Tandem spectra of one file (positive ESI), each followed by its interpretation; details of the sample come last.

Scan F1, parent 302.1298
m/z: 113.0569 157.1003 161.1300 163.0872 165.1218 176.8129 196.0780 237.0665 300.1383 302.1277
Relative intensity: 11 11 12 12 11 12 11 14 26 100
Ion formula probably C16H17FN3O2+. This ion alone may not settle the call. Retention time: 2.5 min.

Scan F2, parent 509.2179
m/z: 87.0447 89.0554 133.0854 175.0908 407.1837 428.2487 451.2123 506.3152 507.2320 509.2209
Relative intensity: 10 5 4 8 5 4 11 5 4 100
Ion formula probably C30H29N4O4+. Retention time: 2.8 min.

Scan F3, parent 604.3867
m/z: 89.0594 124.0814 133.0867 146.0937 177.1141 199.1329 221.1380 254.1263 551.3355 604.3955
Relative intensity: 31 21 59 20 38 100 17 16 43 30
Small ions: 89.0594 C4H9O2+. Retention time: 4.2 min.

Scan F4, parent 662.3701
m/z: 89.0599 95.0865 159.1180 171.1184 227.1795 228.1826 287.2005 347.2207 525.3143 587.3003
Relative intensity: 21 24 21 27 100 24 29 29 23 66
Small ions: 89.0599 C4H9O2+. Retention time: 5.8 min.

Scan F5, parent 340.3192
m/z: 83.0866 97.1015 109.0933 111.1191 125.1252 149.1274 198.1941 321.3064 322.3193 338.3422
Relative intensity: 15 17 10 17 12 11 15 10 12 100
Small ions: 97.1015 C7H13+. Retention time: 8.5 min.

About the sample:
Organism: Homo sapiens
MS platform: maXis impact HD
Study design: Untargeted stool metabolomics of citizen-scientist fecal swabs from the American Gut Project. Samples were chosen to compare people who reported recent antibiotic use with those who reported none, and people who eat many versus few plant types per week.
Extract: 90% ethanol-water
Method: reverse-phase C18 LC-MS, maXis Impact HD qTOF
Material: stool (fecal swab)
Study: American Gut Phase 1 - Metabolomics
Tags: human, stool, fecal, metabolome
Accession: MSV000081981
